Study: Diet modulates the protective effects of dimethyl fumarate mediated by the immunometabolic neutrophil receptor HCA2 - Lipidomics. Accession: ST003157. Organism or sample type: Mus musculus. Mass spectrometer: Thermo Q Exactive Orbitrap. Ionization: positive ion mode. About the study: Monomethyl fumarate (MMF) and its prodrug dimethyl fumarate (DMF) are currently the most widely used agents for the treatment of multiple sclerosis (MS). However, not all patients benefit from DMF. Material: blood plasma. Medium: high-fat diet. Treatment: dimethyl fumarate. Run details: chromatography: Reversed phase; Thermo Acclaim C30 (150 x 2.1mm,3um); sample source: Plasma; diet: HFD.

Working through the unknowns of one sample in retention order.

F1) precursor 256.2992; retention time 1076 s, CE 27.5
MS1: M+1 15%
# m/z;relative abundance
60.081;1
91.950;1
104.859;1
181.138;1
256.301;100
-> Composition C17H38N+; not identified further.

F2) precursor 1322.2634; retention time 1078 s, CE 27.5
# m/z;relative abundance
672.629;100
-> Tentative composition C84H166N2NaO6+. This ion alone may not settle the call. Some main peaks are unassigned, so the spectrum may be mixed.

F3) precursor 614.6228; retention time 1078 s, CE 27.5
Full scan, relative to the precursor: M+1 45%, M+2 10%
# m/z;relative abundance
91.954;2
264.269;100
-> A weak lead: Cer 42:1;O2, C42H83NO3, [M+H-2H2O]+. This scan alone may not settle the call.
Peak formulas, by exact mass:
- 264.269 = C18H34N+

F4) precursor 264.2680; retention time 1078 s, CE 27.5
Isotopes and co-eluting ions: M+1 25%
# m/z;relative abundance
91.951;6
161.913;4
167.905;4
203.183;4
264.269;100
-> Tentative composition C18H34N+. May be an in-source fragment.

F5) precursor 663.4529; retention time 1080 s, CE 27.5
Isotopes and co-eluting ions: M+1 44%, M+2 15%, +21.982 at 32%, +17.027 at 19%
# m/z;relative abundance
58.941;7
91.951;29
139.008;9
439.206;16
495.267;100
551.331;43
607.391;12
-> Likely Tris(2,4-di-tert-butylphenyl)phosphate, CC(C)(C)c1ccc(OP(=O)(Oc2ccc(C(C)(C)C)cc2C(C)(C)C)Oc2ccc(C(C)(C)C)cc2C(C)(C)C)c(C(C)(C)C)c1 or a close isomer (C42H63O4P, [M+H]+). Class: Organic phosphoric acids and derivatives.
Peak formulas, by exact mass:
- 607.391 = C38H56O4P+ loss of C4H8
- 551.331 = C34H48O4P+ loss of C8H16
- 495.267 = C30H40O4P+ loss of C12H24
- 439.206 = C26H32O4P+
Chance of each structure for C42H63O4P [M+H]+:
- Tris(2,4-di-tert-butylphenyl)phosphate, CC(C)(C)c1ccc(OP(=O)(Oc2ccc(C(C)(C)C)cc2C(C)(C)C)Oc2ccc(C(C)(C)C)cc2C(C)(C)C)c(C(C)(C)C)c1 48%
- tris(3,5-ditert-butylphenyl) phosphate, CC(C)(C)c1cc(OP(=O)(Oc2cc(C(C)(C)C)cc(C(C)(C)C)c2)Oc2cc(C(C)(C)C)cc(C(C)(C)C)c2)cc(C(C)(C)C)c1 4%
- not listed 48%

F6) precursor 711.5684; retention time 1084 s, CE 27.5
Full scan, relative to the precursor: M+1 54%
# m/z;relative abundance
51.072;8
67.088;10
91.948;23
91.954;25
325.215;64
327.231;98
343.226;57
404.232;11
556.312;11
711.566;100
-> Candidate ion formulas, none certain: C42H80O6P+ (score 0.33, explains 60%); C49H75O3+ (score 0.15, explains 53%).

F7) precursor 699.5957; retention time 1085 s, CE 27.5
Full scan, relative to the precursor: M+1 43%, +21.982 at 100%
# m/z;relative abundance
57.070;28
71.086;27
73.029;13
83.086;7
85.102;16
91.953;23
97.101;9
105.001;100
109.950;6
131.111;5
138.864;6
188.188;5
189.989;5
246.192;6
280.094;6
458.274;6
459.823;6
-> C42H83O5S+; most likely C42H82O5S as [M+H]+. No structure assigned. Class: Carboxylic acids and derivatives.
Peak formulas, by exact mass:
- 105.001 = C3H5O2S+
- 97.101 = C7H13+
- 85.102 = C6H13+
- 83.086 = C6H11+
- 73.029 = C3H5O2+
- 71.086 = C5H11+
- 57.070 = C4H9+
Chance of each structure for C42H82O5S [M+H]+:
- octadecyl 3-(3-octadecoxy-3-oxopropyl)sulfinylpropanoate, CCCCCCCCCCCCCCCCCCOC(=O)CCS(=O)CCC(=O)OCCCCCCCCCCCCCCCCCC 30%
- CC(C)CCCCCCCCCCCCCCCOC(=O)CC[S+]([O-])CCC(=O)OCCCCCCCCCCCCCCCC(C)C (in silico) 3%
- not listed 67%

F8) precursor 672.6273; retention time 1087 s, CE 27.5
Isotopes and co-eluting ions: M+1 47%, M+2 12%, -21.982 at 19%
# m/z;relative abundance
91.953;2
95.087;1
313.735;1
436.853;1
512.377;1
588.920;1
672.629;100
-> Likely inorganic or metal-containing ion.

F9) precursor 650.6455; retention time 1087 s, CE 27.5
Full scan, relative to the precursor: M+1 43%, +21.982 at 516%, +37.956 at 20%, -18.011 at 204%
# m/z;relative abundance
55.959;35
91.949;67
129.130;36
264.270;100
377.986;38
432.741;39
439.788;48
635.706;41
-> A weak lead: Cer 42:1;O2, C42H83NO3, [M+H]+. Some main peaks are unassigned, so the spectrum may be mixed.

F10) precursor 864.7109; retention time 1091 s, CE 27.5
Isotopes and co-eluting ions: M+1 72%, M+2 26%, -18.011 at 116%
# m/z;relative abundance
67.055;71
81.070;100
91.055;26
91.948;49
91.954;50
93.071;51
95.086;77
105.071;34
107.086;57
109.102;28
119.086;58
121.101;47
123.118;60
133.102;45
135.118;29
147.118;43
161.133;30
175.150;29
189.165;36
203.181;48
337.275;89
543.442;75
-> Tentative composition C55H94NO6+.
Peak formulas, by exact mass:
- 543.442 = C35H59O4+
- 337.275 = C21H37O3+
- 203.181 = C15H23+
- 189.165 = C14H21+
- 175.150 = C13H19+
- 161.133 = C12H17+
- 147.118 = C11H15+
- 135.118 = C10H15+
- 133.102 = C10H13+
- 123.118 = C9H15+
- 121.101 = C9H13+
- 119.086 = C9H11+
- 109.102 = C8H13+
- 107.086 = C8H11+
- 105.071 = C8H9+
- 95.086 = C7H11+
- 93.071 = C7H9+
- 91.055 = C7H7+
- 81.070 = C6H9+
- 67.055 = C5H7+

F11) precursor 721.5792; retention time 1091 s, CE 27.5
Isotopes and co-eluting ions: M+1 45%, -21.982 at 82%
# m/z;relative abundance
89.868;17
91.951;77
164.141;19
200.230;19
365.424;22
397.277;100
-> Tentative composition C42H82NaO5S+. This ion alone may not settle the call. Some main peaks are unassigned, so the spectrum may be mixed.

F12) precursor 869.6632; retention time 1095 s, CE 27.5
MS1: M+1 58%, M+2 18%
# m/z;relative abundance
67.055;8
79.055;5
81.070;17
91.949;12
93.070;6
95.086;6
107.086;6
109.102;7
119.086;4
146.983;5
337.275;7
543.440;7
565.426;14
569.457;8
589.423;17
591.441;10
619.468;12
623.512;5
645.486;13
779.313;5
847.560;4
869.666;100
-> Tentative composition C55H90NaO6+.
Peak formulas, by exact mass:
- 869.666 = precursor
- 619.468 = C39H64NaO4+
- 119.086 = C9H11+
- 109.102 = C8H13+
- 107.086 = C8H11+
- 95.086 = C7H11+
- 93.070 = C7H9+
- 81.070 = C6H9+
- 79.055 = C6H7+
- 67.055 = C5H7+

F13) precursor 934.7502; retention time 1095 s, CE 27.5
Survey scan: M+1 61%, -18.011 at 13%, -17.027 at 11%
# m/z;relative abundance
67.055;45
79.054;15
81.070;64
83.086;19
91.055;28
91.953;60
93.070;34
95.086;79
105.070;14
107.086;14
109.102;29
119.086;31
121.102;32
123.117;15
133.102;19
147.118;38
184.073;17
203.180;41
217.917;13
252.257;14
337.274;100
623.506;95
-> Fragments with one fitting formula: 147.118 C11H15+, 133.102 C10H13+, 123.117 C9H15+, 121.102 C9H13+, 119.086 C9H11+, 109.102 C8H13+, 107.086 C8H11+, 105.070 C8H9+, 95.086 C7H11+, 93.070 C7H9+, 91.055 C7H7+, 83.086 C6H11+, 81.070 C6H9+, 79.054 C6H7+, 67.055 C5H7+.

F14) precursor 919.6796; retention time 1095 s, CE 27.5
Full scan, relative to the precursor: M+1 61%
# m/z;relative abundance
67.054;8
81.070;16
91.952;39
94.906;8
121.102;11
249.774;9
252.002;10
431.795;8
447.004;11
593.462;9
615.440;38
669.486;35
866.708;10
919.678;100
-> Composition C59H92NaO6+; not identified further. Class: Glycerolipids. This ion alone may not settle the call.
Peak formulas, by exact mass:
- 919.678 = precursor
- 593.462 = C39H61O4+
- 121.102 = C9H13+
- 81.070 = C6H9+
- 67.054 = C5H7+

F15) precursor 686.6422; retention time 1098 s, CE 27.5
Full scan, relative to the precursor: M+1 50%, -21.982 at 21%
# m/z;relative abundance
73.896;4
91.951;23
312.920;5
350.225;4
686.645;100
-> Likely inorganic or metal-containing ion.

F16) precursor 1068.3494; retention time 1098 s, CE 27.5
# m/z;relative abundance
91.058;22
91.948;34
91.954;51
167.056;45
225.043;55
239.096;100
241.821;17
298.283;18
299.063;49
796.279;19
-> Likely siloxane background ion.

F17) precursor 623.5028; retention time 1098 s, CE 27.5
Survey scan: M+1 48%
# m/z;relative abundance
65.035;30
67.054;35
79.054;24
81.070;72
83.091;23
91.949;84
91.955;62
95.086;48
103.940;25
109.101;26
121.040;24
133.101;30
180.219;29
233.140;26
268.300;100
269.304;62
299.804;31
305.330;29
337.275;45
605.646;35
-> Tentative composition C39H68NaO4+. This ion alone may not settle the call. Some main peaks are unassigned, so the spectrum may be mixed.

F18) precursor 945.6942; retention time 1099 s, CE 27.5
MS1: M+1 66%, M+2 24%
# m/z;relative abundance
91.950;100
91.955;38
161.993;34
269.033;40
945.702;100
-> Composition C61H94NaO6+; not identified further. This ion alone may not settle the call. Some main peaks are unassigned, so the spectrum may be mixed.

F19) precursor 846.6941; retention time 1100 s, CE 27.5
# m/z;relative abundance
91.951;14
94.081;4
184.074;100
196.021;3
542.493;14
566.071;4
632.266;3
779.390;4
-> C48H97NO8P+; most likely C48H96NO8P as [M+H]+. No structure assigned. Class: Glycerophospholipids. The spectrum may be mixed.
Peak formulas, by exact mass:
- 184.074 = C5H15NO4P+

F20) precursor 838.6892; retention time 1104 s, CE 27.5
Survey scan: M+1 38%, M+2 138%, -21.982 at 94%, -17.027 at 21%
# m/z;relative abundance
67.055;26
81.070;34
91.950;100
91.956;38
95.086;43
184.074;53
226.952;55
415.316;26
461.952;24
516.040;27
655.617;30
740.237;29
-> Fragments with one fitting formula: 95.086 C7H11+, 81.070 C6H9+, 67.055 C5H7+.

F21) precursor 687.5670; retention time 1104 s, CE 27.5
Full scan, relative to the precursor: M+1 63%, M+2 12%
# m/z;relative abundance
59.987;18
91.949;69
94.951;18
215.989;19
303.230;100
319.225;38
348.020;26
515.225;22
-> Tentative composition C45H76NaO3+. This scan alone may not settle the call.

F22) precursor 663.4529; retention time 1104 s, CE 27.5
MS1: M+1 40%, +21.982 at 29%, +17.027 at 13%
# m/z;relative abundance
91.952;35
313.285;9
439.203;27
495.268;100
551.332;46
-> Likely Tris(2,4-di-tert-butylphenyl)phosphate, CC(C)(C)c1ccc(OP(=O)(Oc2ccc(C(C)(C)C)cc2C(C)(C)C)Oc2ccc(C(C)(C)C)cc2C(C)(C)C)c(C(C)(C)C)c1 or a close isomer (C42H63O4P, [M+H]+).
Peak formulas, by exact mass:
- 551.332 = C34H48O4P+ loss of C8H16
- 495.268 = C30H40O4P+ loss of C12H24
- 439.203 = C26H32O4P+
Chance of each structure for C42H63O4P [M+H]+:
- Tris(2,4-di-tert-butylphenyl)phosphate, CC(C)(C)c1ccc(OP(=O)(Oc2ccc(C(C)(C)C)cc2C(C)(C)C)Oc2ccc(C(C)(C)C)cc2C(C)(C)C)c(C(C)(C)C)c1 38%
- tris(3,5-ditert-butylphenyl) phosphate, CC(C)(C)c1cc(OP(=O)(Oc2cc(C(C)(C)C)cc(C(C)(C)C)c2)Oc2cc(C(C)(C)C)cc(C(C)(C)C)c2)cc(C(C)(C)C)c1 4%
- not listed 58%
